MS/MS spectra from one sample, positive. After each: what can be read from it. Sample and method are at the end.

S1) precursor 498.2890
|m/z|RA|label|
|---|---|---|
|249.1029|18||
|266.1285|43||
|309.2577|84|C23H33+|
|337.2500|35||
|355.2636|55|C24H35O2+|
|462.2674|22|C26H40NO4S+|
|480.2786|100|C26H42NO5S+|
|481.1875|82||
|481.2793|20||
|498.2909|26|precursor|
Result: Likely formula C26H43NO6S ([M+H]+, ion C26H44NO6S+). Likely class: Steroids and steroid derivatives. Eluted at 9.5 min.

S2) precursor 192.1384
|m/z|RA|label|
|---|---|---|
|57.0705|3|C4H9+|
|59.0499|20|C3H7O+|
|71.0252|3||
|105.0702|5|C8H9+|
|128.0192|20||
|146.0298|4||
|151.0351|7||
|162.0913|8|C10H12NO+|
|177.1146|25||
|192.1382|100|precursor|
Result: Likely formula C12H17NO ([M+H]+, ion C12H18NO+). Eluted at 9.5 min.

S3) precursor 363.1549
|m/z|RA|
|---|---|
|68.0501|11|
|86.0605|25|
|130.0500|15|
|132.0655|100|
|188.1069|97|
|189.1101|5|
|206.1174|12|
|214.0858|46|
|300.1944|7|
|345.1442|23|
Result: Precursor loses H2O to 345.1442. Candidate ion formulas, none certain: C18H23N2O6+ (85% of fragment height). If right, neutral C18H22N2O6, [M+H]+. If C18H23N2O6+: assigned ions: 345.1442 C18H21N2O5+, 214.0858 C13H12NO2+, 206.1174 C12H16NO2+, 188.1069 C12H14NO+, 132.0655 C5H10NO3+, 130.0500 C5H8NO3+, 86.0605 C4H8NO+, 68.0501 C4H6N+. Eluted at 9.5 min.

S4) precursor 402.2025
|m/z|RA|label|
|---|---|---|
|69.0705|18|C5H9+|
|70.0657|23|C4H8N+|
|116.0707|100|C5H10NO2+|
|119.0492|81|C8H7O+|
|130.0501|18|C5H8NO3+|
|191.0812|88|C10H11N2O2+|
|256.1337|26|C16H18NO2+|
|259.1438|90|C15H19N2O2+|
|385.1745|19|C21H25N2O5+|
|402.2033|48|precursor|
Result: Likely formula C21H27N3O5 ([M+H]+, ion C21H28N3O5+). Eluted at 9.5 min.

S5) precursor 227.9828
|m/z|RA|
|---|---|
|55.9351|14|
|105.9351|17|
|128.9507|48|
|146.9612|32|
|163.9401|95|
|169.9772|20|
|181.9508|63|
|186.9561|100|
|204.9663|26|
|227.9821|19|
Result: Likely inorganic or metal-containing ion. Eluted at 9.6 min.

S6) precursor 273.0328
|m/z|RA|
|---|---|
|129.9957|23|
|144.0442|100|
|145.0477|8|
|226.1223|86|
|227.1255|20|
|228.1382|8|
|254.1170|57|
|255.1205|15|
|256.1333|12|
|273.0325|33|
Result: Likely formula C13H8N2O3S ([M+H]+, ion C13H9N2O3S+). Eluted at 9.6 min.

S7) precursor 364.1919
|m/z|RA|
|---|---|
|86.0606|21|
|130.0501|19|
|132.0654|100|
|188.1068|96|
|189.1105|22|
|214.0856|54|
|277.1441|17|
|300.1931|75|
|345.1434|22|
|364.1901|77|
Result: Small ions: 132.0654 C5H10NO3+, 130.0501 C5H8NO3+, 86.0606 C4H8NO+. Eluted at 9.5 min.

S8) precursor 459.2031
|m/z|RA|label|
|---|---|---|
|130.0652|6|C9H8N+|
|144.0811|8|C10H10N+|
|156.0810|10|C11H10N+|
|249.1019|4||
|266.1286|100|C16H16N3O+|
|267.1326|8||
|335.1393|6|C20H19N2O3+|
|442.1763|48|C26H24N3O4+|
|443.1760|6||
|459.2033|42|precursor|
Result: Ion formula probably C26H27N4O4+. Eluted at 9.5 min.

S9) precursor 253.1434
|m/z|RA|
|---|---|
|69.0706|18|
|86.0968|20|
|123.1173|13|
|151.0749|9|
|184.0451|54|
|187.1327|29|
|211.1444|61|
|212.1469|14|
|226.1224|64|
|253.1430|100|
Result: Small ions: 123.1173 C9H15+, 86.0968 C5H12N+, 69.0706 C5H9+. Often a marker: 86.0968 (leucine or isoleucine immonium); isomers are possible. Eluted at 9.5 min.

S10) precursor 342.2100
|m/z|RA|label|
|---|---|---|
|69.0706|20|C5H9+|
|108.0479|50|C3H10NOS+|
|121.1015|13|C9H13+|
|152.1070|12|C9H14NO+|
|214.1227|15||
|225.1599|18||
|231.1120|16||
|244.1344|14||
|278.2109|100|C17H28NO2+|
|342.2105|31|precursor|
Result: Ion formula probably C18H32NO3S+. Eluted at 9.5 min.

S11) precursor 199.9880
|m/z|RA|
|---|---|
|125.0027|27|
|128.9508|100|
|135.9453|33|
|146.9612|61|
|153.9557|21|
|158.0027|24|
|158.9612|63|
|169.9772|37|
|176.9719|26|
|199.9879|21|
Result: Reads as iron adduct ion (FeC5H8N2O3+). Eluted at 9.5 min.

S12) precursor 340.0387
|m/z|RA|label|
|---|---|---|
|70.9942|4|C3H3S+|
|70.9979|5||
|113.0347|7||
|202.0312|6||
|294.0328|10|C15H8N3O2S+|
|296.0489|13|C15H10N3O2S+|
|312.0434|72|C15H10N3O3S+|
|313.0461|4||
|322.0272|8||
|340.0381|100|precursor|
Result: Likely formula C16H9N3O4S ([M+H]+, ion C16H10N3O4S+). Eluted at 9.5 min.

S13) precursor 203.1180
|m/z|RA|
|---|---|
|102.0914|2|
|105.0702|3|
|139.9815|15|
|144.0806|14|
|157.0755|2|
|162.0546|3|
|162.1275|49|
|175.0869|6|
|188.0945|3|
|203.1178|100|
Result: Precursor loses C2H4 to 175.0869. Small ions: 144.0806 C10H10N+, 105.0702 C8H9+. Eluted at 9.5 min.

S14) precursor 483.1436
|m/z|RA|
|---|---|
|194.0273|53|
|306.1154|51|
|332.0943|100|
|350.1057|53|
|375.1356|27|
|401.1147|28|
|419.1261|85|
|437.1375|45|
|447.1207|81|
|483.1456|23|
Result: Precursor loses 2 H2O to 447.1207, CH2O2 to 437.1375, CH2O2 + H2O to 419.1261. Candidate ion formulas, none certain: C21H27N2O9S+ (92% of fragment height). If right, neutral C21H26N2O9S, [M+H]+. If C21H27N2O9S+: fragment formulas: 447.1207 C21H23N2O7S+, 437.1375 C20H25N2O7S+, 419.1261 C20H23N2O6S+, 401.1147 C20H21N2O5S+, 375.1356 C19H23N2O4S+, 350.1057 C17H20NO5S+, 332.0943 C17H18NO4S+, 306.1154 C16H20NO3S+, 194.0273 C9H8NO2S+. Eluted at 9.5 min.

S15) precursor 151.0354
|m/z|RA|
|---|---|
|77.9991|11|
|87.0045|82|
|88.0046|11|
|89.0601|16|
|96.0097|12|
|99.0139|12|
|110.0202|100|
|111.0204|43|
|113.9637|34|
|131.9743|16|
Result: Not annotated. Eluted at 9.5 min.

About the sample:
The study covers: Maribacter ulvicola strain DSM 15366, Algoriphagus sp. PR1, Zobellia uliginosa, Labrenzia sp. 011
Study design: Marine bacteria were cultured in marine broth and extracted by solid-phase extraction with stepwise methanol elution (20, 50, 100%). The data are for metabolite profiling of the extracts, with no defined comparison.
Medium: marine broth
Extract: SPE with methanol steps (20, 50, 100%)
Data set: SPE extracts of four marine bacteria cultured in marine broth
MassIVE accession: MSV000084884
